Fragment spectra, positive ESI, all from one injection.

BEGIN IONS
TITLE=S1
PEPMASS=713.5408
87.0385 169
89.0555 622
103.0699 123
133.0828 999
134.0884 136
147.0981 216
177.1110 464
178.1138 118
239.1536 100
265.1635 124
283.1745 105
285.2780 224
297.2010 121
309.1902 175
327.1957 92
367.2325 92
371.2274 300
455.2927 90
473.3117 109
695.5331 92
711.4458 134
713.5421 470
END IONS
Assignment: Best ion formula, uncertain: C37H77O12+. Much of the strong signal is not assigned to this ion. tR 5.2 min.

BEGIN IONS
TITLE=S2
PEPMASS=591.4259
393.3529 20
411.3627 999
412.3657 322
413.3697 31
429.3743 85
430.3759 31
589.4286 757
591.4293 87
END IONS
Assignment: Ion C35H59O7+, likely [M+H]+ of C35H58O7; structure open. tR 5.3 min.

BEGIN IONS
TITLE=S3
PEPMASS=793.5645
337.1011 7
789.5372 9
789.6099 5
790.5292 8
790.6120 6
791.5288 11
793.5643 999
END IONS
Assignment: Best ion formula, uncertain: C44H83NaO8P+. This ion alone may not settle the call. tR 5.3 min.

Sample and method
Source: Homo sapiens
Instrument: maXis
Clinical group: healthy
Material: skin
Study: DrugMetabolism
Keywords: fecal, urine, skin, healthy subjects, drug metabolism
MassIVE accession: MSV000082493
